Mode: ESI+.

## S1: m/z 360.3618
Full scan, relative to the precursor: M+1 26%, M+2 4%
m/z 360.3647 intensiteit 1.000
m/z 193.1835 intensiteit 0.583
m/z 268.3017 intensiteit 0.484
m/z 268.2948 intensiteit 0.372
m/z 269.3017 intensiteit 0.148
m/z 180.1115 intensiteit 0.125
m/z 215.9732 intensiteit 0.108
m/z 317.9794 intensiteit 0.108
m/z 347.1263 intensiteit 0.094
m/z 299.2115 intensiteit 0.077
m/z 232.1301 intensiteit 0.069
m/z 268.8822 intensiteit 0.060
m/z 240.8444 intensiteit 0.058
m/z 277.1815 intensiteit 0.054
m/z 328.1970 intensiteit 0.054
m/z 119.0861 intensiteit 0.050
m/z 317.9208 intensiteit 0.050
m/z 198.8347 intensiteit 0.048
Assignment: [M]+ of C25H46N; a weak lead is Cetalkonium, CCCCCCCCCCCCCCCC[N+](C)(C)Cc1ccccc1 or something close to it. Observed at 1293 s. Collision energy 15.

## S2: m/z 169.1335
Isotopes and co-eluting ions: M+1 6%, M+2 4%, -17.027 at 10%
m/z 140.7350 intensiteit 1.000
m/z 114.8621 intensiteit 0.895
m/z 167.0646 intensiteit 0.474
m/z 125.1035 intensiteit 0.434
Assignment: Ion formula probably C9H17N2O+. A better scan would help confirm this. Much of the strong signal is not assigned to this ion. Observed at 1306 s. Collision energy 15.

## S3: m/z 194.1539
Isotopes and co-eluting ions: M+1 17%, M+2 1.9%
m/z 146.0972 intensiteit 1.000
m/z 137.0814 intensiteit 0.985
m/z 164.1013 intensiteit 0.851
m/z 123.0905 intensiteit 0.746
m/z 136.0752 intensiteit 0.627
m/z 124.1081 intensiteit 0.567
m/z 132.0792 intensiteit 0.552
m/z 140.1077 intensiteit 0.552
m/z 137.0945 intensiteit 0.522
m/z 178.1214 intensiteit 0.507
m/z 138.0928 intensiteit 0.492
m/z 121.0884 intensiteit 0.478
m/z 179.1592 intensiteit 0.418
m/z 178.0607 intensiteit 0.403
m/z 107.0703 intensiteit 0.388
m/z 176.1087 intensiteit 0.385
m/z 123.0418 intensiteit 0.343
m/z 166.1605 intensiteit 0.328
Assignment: Ion formula probably C12H20NO+. Much of the strong signal is not assigned to this ion. Observed at 1283 s. Collision energy 15.

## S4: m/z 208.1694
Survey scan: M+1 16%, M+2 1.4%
m/z 208.1686 intensiteit 1.000 precursor
m/z 192.1378 intensiteit 0.817 C12H18NO+ loss of CH4
m/z 178.1238 intensiteit 0.562 C11H16NO+ loss of C2H6
m/z 193.1468 intensiteit 0.454 C12H19NO+•
m/z 176.1082 intensiteit 0.183
m/z 162.0916 intensiteit 0.121
m/z 177.1170 intensiteit 0.082
m/z 148.0771 intensiteit 0.073
m/z 177.1107 intensiteit 0.071
m/z 163.0944 intensiteit 0.069
m/z 176.1038 intensiteit 0.065
m/z 165.1144 intensiteit 0.057
m/z 193.1716 intensiteit 0.043
m/z 191.1138 intensiteit 0.029
m/z 123.0689 intensiteit 0.027
m/z 149.0838 intensiteit 0.026
m/z 159.1445 intensiteit 0.025
m/z 116.8546 intensiteit 0.024
Assignment: Ion formula probably C13H22NO+. (p = 0.57). Observed at 1264 s. Collision energy 15.
Possible structures for C13H21NO [M+H]+ (probability): CC(C)(C)c1ccc(O)c(C(C)(C)C)n1 (in silico), p=0.13 | something else, p=0.87

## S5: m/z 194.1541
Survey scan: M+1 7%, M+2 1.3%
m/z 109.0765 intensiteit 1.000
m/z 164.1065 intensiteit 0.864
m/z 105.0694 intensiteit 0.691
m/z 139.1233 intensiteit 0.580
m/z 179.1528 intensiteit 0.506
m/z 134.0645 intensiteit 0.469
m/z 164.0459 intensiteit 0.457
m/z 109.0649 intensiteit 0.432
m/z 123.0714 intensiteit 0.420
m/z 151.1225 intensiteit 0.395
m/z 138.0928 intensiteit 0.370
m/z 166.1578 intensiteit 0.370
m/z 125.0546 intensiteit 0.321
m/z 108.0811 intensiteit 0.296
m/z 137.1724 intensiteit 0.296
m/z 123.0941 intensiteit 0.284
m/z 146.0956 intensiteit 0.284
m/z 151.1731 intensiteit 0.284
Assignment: Ion formula probably C12H20NO+. A better scan would help confirm this. Much of the strong signal is not assigned to this ion. Observed at 1320 s. Collision energy 15.

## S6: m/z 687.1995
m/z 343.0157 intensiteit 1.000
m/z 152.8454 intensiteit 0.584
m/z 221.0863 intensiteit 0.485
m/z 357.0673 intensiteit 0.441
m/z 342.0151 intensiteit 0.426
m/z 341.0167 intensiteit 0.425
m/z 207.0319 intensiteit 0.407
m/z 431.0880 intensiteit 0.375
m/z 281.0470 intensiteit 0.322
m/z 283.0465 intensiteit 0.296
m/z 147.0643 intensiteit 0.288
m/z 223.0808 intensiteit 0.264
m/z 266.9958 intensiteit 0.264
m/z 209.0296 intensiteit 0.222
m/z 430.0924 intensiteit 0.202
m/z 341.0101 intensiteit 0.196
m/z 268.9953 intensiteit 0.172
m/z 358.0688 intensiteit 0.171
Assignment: Likely siloxane background ion. A better scan would help confirm this. (p = 0.93). Observed at 1277 s. Collision energy 15.

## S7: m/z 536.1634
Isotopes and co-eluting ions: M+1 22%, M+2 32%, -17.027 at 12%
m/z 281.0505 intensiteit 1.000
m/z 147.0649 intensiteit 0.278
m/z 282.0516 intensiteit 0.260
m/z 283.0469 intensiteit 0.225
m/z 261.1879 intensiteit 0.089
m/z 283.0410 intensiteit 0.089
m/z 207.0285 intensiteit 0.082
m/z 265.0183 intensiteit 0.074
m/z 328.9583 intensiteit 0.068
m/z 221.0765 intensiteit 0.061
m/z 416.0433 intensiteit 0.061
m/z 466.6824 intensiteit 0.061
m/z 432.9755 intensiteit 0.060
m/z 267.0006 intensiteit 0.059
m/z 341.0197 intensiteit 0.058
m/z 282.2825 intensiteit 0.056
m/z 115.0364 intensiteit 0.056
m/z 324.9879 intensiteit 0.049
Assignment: Likely siloxane background ion. A better scan would help confirm this. (p = 0.93). Observed at 1250 s. Collision energy 15.

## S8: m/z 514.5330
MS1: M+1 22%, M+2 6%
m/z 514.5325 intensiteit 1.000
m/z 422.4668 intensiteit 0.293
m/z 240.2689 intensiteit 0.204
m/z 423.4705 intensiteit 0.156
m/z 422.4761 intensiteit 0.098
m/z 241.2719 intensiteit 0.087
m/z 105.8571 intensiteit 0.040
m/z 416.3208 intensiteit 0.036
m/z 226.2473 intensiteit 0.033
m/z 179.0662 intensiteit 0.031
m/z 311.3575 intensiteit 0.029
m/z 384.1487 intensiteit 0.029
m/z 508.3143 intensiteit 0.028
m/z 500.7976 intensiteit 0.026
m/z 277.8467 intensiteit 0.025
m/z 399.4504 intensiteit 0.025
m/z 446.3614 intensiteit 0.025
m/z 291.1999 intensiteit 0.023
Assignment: Ion formula probably C36H68N+. Observed at 1275 s. Collision energy 15.

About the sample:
Instrument: Waters SYNAPT G2-S
